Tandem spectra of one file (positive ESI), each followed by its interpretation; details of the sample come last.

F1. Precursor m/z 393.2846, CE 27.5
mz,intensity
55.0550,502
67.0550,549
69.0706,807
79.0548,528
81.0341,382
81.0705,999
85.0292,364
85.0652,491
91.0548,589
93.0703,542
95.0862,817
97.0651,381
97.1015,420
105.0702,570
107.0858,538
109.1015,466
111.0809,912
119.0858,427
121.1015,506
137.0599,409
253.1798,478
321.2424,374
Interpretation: Ion formula probably C20H41O7+.
Peak formulas, by exact mass: m/z 55.0550 C4H7+ | m/z 67.0550 C5H7+ | m/z 69.0706 C5H9+ | m/z 79.0548 C6H7+ | m/z 81.0341 C5H5O+ | m/z 81.0705 C6H9+ | m/z 85.0292 C4H5O2+ | m/z 85.0652 C5H9O+ | m/z 91.0548 C7H7+ | m/z 93.0703 C7H9+ | m/z 95.0862 C7H11+ | m/z 97.0651 C6H9O+ | m/z 97.1015 C7H13+ | m/z 105.0702 C8H9+ | m/z 107.0858 C8H11+ | m/z 109.1015 C8H13+ | m/z 111.0809 C7H11O+ | m/z 119.0858 C9H11+ | m/z 121.1015 C9H13+ | m/z 137.0599 C8H9O2+ | m/z 321.2424 C20H33O3+ (H8O4 lost)

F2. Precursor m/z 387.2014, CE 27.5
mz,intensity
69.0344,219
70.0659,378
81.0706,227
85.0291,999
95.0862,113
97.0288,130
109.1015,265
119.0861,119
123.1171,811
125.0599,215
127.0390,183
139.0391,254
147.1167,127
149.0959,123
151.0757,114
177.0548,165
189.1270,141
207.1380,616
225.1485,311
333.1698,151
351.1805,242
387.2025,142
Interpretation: Neutral losses: 2 H2O to 351.1805, 3 H2O to 333.1698, C6H10O5 to 225.1485, C6H12O6 to 207.1380. Fragments with one fitting formula: 151.0757 C9H11O2+, 149.0959 C10H13O+, 147.1167 C11H15+, 139.0391 C7H7O3+, 127.0390 C6H7O3+, 125.0599 C7H9O2+, 123.1171 C9H15+, 119.0861 C9H11+, 109.1015 C8H13+, 97.0288 C5H5O2+, 95.0862 C7H11+.

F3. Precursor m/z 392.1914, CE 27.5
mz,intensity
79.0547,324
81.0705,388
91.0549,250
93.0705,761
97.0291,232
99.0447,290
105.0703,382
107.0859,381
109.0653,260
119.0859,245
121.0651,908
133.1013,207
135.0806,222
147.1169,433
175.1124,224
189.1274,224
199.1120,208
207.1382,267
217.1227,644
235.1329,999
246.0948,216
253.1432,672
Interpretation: Tentatively CC(CC=CCC(C)C(CC(=O)O)OC(=O)CC(=O)O)C(O)CC(=O)O or a related isomer (C17H26O9, [M+NH4]+). Class: Carboxylic acids and derivatives.
Peak formulas, by exact mass: m/z 79.0547 C6H7+ | m/z 81.0705 C6H9+ | m/z 91.0549 C7H7+ | m/z 93.0705 C7H9+ | m/z 97.0291 C5H5O2+ | m/z 99.0447 C5H7O2+ | m/z 105.0703 C8H9+ | m/z 107.0859 C8H11+ | m/z 109.0653 C7H9O+ | m/z 119.0859 C9H11+ | m/z 121.0651 C8H9O+ | m/z 133.1013 C10H13+ | m/z 135.0806 C9H11O+ | m/z 147.1169 C11H15+ | m/z 175.1124 C12H15O+ | m/z 189.1274 C13H17O+ | m/z 199.1120 C14H15O+ | m/z 207.1382 C13H19O2+ | m/z 217.1227 C14H17O2+ | m/z 235.1329 C14H19O3+ | m/z 253.1432 C14H21O4+
Ranked candidates for C17H26O9 [M+NH4]+: CC(CC=CCC(C)C(CC(=O)O)OC(=O)CC(=O)O)C(O)CC(=O)O (0.62) | not listed (0.38)

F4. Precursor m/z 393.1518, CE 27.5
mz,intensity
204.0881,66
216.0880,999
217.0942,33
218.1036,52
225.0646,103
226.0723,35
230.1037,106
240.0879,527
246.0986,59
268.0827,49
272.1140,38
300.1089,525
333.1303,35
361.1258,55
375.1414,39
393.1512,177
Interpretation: [M+H]+ of C16H20N6O6; best candidate, uncertain: COC(=O)NC(C(=O)OC)C(O)Cc1c(C)nc2n(C)c3nc[nH]c3c(=O)n12.
Peak formulas, by exact mass: m/z 204.0881 C9H10N5O+ | m/z 300.1089 C14H14N5O3+ (C2H7NO3 lost) | m/z 361.1258 C15H17N6O5+ (CH4O lost) | m/z 393.1512 C16H21N6O6+ (precursor)
Ranked candidates for C16H20N6O6 [M+H]+: COC(=O)NC(C(=O)OC)C(O)Cc1c(C)nc2n(C)c3nc[nH]c3c(=O)n12 (0.66) | COC(=O)NC(CC(O)c1c(C)nc2n(C)c3nc[nH]c3c(=O)n12)C(=O)OC (in silico) (0.03) | not listed (0.31)

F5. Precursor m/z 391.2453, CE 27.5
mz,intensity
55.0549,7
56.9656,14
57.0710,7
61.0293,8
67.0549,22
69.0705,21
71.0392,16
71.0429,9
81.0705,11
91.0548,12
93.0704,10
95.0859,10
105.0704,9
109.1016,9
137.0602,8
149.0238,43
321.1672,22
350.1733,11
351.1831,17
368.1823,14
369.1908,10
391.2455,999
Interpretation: Likely formula C21H36O5 ([M+Na]+, ion C21H36NaO5+).
Peak formulas, by exact mass: m/z 55.0549 C4H7+ | m/z 61.0293 C2H5O2+ | m/z 67.0549 C5H7+ | m/z 69.0705 C5H9+ | m/z 81.0705 C6H9+ | m/z 91.0548 C7H7+ | m/z 93.0704 C7H9+ | m/z 95.0859 C7H11+ | m/z 105.0704 C8H9+ | m/z 109.1016 C8H13+ | m/z 137.0602 C8H9O2+ | m/z 149.0238 C8H5O3+ | m/z 321.1672 C16H26NaO5+ (C5H10 lost) | m/z 391.2455 C21H36NaO5+ (precursor)

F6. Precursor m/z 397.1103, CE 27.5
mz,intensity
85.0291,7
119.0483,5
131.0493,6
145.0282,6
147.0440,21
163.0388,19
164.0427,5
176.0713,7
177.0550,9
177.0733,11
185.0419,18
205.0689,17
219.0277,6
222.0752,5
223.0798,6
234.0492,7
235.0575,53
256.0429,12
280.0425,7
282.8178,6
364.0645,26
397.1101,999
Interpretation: Likely formula C16H22O10 ([M+Na]+, ion C16H22NaO10+).
Peak formulas, by exact mass: m/z 85.0291 C4H5O2+ | m/z 131.0493 C9H7O+ | m/z 145.0282 C9H5O2+ | m/z 147.0440 C9H7O2+ | m/z 163.0388 C9H7O3+ | m/z 177.0550 C10H9O3+ | m/z 185.0419 C6H10NaO5+ | m/z 205.0689 C6H14NaO6+ | m/z 219.0277 C9H8NaO5+ | m/z 235.0575 C10H12NaO5+ | m/z 280.0425 C9H12O10+• | m/z 397.1101 C16H22NaO10+ (precursor)
Ranked candidates for C16H22O10 [M+Na]+: Geniposidic acid, O=C(O)C1=COC(OC2OC(CO)C(O)C(O)C2O)C2C(CO)=CCC12 (0.13) | O=C(O)C1=COC(OC2OC(CO)C(O)C(O)C2O)C2=C(CO)CCC12 (0.06) | C=CC1C(OC2OC(CO)C(O)C(O)C2O)OC=C(C(=O)OC)C1C=O (0.05) | not listed (0.76)

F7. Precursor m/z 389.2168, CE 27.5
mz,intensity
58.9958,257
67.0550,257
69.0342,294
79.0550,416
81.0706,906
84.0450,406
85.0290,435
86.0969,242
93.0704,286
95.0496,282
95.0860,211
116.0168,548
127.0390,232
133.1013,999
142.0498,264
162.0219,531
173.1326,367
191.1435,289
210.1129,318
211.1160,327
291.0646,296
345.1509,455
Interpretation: Fragments with one fitting formula: 173.1326 C13H17+, 142.0498 C6H8NO3+, 133.1013 C10H13+, 127.0390 C6H7O3+, 95.0860 C7H11+, 95.0496 C6H7O+, 93.0704 C7H9+, 86.0969 C5H12N+, 85.0290 C4H5O2+, 84.0450 C4H6NO+. Commonly read as 86.0969 (leucine or isoleucine immonium), 84.0450 (glutamate or glutamine fragment), though other structures fit.

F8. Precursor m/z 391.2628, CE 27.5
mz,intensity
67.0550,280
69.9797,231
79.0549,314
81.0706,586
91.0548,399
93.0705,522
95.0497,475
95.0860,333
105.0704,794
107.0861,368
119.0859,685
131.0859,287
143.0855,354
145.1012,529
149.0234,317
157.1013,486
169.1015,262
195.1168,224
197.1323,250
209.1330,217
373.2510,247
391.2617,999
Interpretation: Ion formula probably C27H35O2+.
Peak formulas, by exact mass: m/z 67.0550 C5H7+ | m/z 79.0549 C6H7+ | m/z 81.0706 C6H9+ | m/z 91.0548 C7H7+ | m/z 93.0705 C7H9+ | m/z 95.0497 C6H7O+ | m/z 95.0860 C7H11+ | m/z 105.0704 C8H9+ | m/z 107.0861 C8H11+ | m/z 119.0859 C9H11+ | m/z 131.0859 C10H11+ | m/z 143.0855 C11H11+ | m/z 145.1012 C11H13+ | m/z 157.1013 C12H13+ | m/z 169.1015 C13H13+ | m/z 195.1168 C15H15+ | m/z 197.1323 C15H17+ | m/z 209.1330 C16H17+ | m/z 391.2617 C27H35O2+ (precursor)

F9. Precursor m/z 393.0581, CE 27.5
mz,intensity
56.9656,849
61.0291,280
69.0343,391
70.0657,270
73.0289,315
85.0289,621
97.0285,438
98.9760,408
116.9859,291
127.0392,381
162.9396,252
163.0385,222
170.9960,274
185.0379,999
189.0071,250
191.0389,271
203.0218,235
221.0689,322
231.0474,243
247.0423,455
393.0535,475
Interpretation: Fragments with one fitting formula: 127.0392 C6H7O3+, 97.0285 C5H5O2+, 85.0289 C4H5O2+, 73.0289 C3H5O2+, 70.0657 C4H8N+. Commonly read as 70.0657 (proline immonium), though other structures fit.

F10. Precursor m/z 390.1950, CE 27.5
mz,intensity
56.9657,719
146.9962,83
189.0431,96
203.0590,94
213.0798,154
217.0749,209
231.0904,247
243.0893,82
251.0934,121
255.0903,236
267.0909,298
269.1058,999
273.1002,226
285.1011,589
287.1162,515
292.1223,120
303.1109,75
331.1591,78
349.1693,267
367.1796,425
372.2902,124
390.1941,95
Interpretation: Reads as metal adduct ion.

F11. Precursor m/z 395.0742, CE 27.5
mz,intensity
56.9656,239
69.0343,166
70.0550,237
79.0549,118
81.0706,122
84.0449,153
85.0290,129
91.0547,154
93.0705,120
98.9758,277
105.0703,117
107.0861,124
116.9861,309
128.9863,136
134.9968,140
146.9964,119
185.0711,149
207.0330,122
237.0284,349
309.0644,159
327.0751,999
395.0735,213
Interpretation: Fragments with one fitting formula: 107.0861 C8H11+, 105.0703 C8H9+, 93.0705 C7H9+, 91.0547 C7H7+, 85.0290 C4H5O2+, 84.0449 C4H6NO+. Commonly read as 91.0547 (benzyl or tropylium), 84.0449 (glutamate or glutamine fragment), though other structures fit.

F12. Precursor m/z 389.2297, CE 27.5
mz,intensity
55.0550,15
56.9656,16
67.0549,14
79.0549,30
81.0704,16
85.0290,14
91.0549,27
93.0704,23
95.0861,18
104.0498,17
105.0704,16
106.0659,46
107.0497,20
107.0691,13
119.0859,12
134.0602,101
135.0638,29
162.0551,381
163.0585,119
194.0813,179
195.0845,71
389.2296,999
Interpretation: Ion formula probably C21H34NaO5+. This spectrum alone may not be enough to confirm it.

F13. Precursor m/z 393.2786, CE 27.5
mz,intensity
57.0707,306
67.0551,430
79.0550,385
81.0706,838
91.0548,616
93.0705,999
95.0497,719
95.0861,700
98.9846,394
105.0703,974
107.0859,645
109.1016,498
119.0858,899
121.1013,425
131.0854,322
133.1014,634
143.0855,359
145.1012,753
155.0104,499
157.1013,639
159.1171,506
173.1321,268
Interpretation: Likely formula C27H36O2 ([M+H]+, ion C27H37O2+). Class: Prenol lipids.
Peak formulas, by exact mass: m/z 57.0707 C4H9+ | m/z 67.0551 C5H7+ | m/z 79.0550 C6H7+ | m/z 81.0706 C6H9+ | m/z 91.0548 C7H7+ | m/z 93.0705 C7H9+ | m/z 95.0497 C6H7O+ | m/z 95.0861 C7H11+ | m/z 105.0703 C8H9+ | m/z 107.0859 C8H11+ | m/z 109.1016 C8H13+ | m/z 119.0858 C9H11+ | m/z 121.1013 C9H13+ | m/z 131.0854 C10H11+ | m/z 133.1014 C10H13+ | m/z 143.0855 C11H11+ | m/z 145.1012 C11H13+ | m/z 157.1013 C12H13+ | m/z 159.1171 C12H15+ | m/z 173.1321 C13H17+
Ranked candidates for C27H36O2 [M+H]+: 3-hydroxy-10'-apo-alpha-carotenal, CC(C=CC=O)=CC=CC=C(C)C=CC=C(C)C=CC1C(C)=CC(O)CC1(C)C (0.37) | not listed (0.63)

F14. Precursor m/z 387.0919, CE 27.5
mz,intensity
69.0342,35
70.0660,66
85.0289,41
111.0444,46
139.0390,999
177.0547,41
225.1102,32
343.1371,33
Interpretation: Likely formula C16H18O11 ([M+H]+, ion C16H19O11+).
Peak formulas, by exact mass: m/z 85.0289 C4H5O2+ | m/z 111.0444 C6H7O2+ | m/z 139.0390 C7H7O3+ | m/z 177.0547 C10H9O3+

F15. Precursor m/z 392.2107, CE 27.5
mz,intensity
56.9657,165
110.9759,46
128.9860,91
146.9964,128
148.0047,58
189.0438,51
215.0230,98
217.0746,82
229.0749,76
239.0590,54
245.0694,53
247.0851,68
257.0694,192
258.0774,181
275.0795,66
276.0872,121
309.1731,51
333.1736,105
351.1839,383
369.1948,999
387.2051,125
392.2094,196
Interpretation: Likely calcium adduct ion: CaC17H37N2O3Cl+.

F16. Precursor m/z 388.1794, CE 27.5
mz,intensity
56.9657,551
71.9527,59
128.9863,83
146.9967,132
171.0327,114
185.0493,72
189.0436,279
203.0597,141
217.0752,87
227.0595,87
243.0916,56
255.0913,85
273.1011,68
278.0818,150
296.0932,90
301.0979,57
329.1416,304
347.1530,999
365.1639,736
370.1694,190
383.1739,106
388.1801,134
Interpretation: Likely calcium adduct ion: CaC17H33N2O3Cl+.

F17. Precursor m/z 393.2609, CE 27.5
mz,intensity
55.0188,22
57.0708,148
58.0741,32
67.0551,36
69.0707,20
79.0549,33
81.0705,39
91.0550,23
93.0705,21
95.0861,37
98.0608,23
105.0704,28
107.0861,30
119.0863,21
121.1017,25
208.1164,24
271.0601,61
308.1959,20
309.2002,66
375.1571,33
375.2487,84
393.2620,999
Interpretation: Ion formula probably C21H38NaO5+.
Peak formulas, by exact mass: m/z 55.0188 C3H3O+ | m/z 57.0708 C4H9+ | m/z 67.0551 C5H7+ | m/z 69.0707 C5H9+ | m/z 79.0549 C6H7+ | m/z 81.0705 C6H9+ | m/z 91.0550 C7H7+ | m/z 93.0705 C7H9+ | m/z 95.0861 C7H11+ | m/z 105.0704 C8H9+ | m/z 107.0861 C8H11+ | m/z 119.0863 C9H11+ | m/z 121.1017 C9H13+ | m/z 393.2620 C21H38NaO5+ (precursor)

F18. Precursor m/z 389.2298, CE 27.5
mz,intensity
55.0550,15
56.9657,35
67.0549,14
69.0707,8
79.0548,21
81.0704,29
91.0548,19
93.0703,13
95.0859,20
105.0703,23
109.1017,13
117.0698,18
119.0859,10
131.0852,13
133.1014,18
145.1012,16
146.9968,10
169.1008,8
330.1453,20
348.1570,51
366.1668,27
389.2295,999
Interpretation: Likely formula C21H34O5 ([M+Na]+, ion C21H34NaO5+).
Peak formulas, by exact mass: m/z 55.0550 C4H7+ | m/z 67.0549 C5H7+ | m/z 69.0707 C5H9+ | m/z 79.0548 C6H7+ | m/z 81.0704 C6H9+ | m/z 91.0548 C7H7+ | m/z 93.0703 C7H9+ | m/z 95.0859 C7H11+ | m/z 105.0703 C8H9+ | m/z 109.1017 C8H13+ | m/z 117.0698 C9H9+ | m/z 119.0859 C9H11+ | m/z 131.0852 C10H11+ | m/z 133.1014 C10H13+ | m/z 145.1012 C11H13+ | m/z 169.1008 C13H13+ | m/z 389.2295 C21H34NaO5+ (precursor)
Ranked candidates for C21H34O5 [M+Na]+: CC12CCC(O)CC1CCC1C2C(O)CC2(C)C1CCC2(O)C(=O)CO (0.33) | CCCCCC(O)C=CC1C(O)CC2OC(=CCCCC(=O)OC)CC21 (0.05) | CCC=CCC=CCC1C(O)CC(O)C1C=CC(O)CCCC(=O)OC (0.04) | not listed (0.58)

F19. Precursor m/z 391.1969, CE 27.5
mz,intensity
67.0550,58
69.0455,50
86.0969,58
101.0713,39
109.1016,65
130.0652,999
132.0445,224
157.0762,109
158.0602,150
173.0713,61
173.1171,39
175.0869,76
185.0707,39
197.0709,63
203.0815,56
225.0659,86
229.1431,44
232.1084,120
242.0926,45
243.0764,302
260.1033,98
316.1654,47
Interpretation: Ion formula probably C19H27N4O5+.
Peak formulas, by exact mass: m/z 67.0550 C5H7+ | m/z 69.0455 C3H5N2+ | m/z 86.0969 C5H12N+ | m/z 109.1016 C8H13+ | m/z 130.0652 C9H8N+ | m/z 132.0445 C8H6NO+ | m/z 157.0762 C10H9N2+ | m/z 158.0602 C10H8NO+ | m/z 173.0713 C10H9N2O+ | m/z 175.0869 C10H11N2O+ | m/z 197.0709 C12H9N2O+ | m/z 203.0815 C11H11N2O2+ | m/z 229.1431 C12H21O4+ | m/z 232.1084 C12H14N3O2+ | m/z 242.0926 C13H12N3O2+ | m/z 243.0764 C13H11N2O3+ | m/z 260.1033 C13H14N3O3+ | m/z 316.1654 C17H22N3O3+ (C2H5NO2 lost)

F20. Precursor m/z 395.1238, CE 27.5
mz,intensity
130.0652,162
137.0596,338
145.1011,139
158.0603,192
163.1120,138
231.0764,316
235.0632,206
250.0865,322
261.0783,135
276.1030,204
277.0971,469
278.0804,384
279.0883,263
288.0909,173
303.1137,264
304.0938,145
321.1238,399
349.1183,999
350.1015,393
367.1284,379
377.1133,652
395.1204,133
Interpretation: Likely formula C21H18N2O6 ([M+H]+, ion C21H19N2O6+).
Peak formulas, by exact mass: m/z 130.0652 C9H8N+ | m/z 137.0596 C8H9O2+ | m/z 145.1011 C11H13+ | m/z 158.0603 C10H8NO+ | m/z 231.0764 C12H11N2O3+ | m/z 235.0632 C15H9NO2+• | m/z 250.0865 C16H12NO2+ | m/z 261.0783 C17H11NO2+• | m/z 276.1030 C18H14NO2+ | m/z 277.0971 C17H13N2O2+ | m/z 303.1137 C19H15N2O2+ (C2H4O4 lost) | m/z 304.0938 C16H16O6+• | m/z 321.1238 C19H17N2O3+ (C2H2O3 lost) | m/z 349.1183 C20H17N2O4+ (CH2O2 lost) | m/z 377.1133 C21H17N2O5+ (H2O lost) | m/z 395.1204 C21H19N2O6+ (precursor)

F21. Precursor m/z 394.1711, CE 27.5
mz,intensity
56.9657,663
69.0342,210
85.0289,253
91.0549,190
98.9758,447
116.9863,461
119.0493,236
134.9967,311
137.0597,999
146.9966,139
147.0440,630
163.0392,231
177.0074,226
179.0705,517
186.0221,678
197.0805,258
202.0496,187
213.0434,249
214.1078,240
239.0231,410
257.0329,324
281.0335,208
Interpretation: Ion formula probably C16H28NO10+.
Peak formulas, by exact mass: m/z 69.0342 C4H5O+ | m/z 85.0289 C4H5O2+ | m/z 91.0549 C7H7+ | m/z 119.0493 C8H7O+ | m/z 137.0597 C8H9O2+ | m/z 147.0440 C9H7O2+ | m/z 163.0392 C9H7O3+ | m/z 179.0705 C10H11O3+ | m/z 197.0805 C10H13O4+ | m/z 202.0496 C11H8NO3+ | m/z 213.0434 C12H7NO3+• | m/z 214.1078 C10H16NO4+

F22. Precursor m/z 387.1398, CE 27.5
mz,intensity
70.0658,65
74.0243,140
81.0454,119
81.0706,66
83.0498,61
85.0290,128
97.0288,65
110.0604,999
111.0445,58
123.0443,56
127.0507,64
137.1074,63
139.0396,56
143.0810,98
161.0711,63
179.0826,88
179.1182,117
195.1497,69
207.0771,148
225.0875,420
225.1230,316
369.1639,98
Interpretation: Likely formula C16H22N2O9 ([M+H]+, ion C16H23N2O9+).
Peak formulas, by exact mass: m/z 70.0658 C4H8N+ | m/z 74.0243 C2H4NO2+ | m/z 81.0454 C4H5N2+ | m/z 81.0706 C6H9+ | m/z 83.0498 C5H7O+ | m/z 85.0290 C4H5O2+ | m/z 97.0288 C5H5O2+ | m/z 110.0604 C6H8NO+ | m/z 111.0445 C6H7O2+ | m/z 123.0443 C7H7O2+ | m/z 127.0507 C5H7N2O2+ | m/z 137.1074 C8H13N2+ | m/z 139.0396 C7H7O3+ | m/z 143.0810 C6H11N2O2+ | m/z 161.0711 C9H9N2O+ | m/z 179.0826 C9H11N2O2+ | m/z 179.1182 C10H15N2O+ | m/z 195.1497 C11H19N2O+ | m/z 207.0771 C10H11N2O3+ | m/z 225.0875 C10H13N2O4+ | m/z 225.1230 C11H17N2O3+
Ranked candidates for C16H22N2O9 [M+H]+: 3-Hydroxykynurenine glucoside, Nc1c(OC2OC(CO)C(O)C(O)C2O)cccc1C(=O)CC(N)C(=O)O (0.15) | NC(CC(=O)Nc1ccccc1OC1OC(CO)C(O)C(O)C1O)C(=O)O (in silico) (0.03) | not listed (0.82)

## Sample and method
Species named by the depositors: Artocarpus heterophyllus
Acquired on: Q Exactive
Project: Reference metabolome of Artocarpus heterophyllus, several tissues, redundant spectra removed
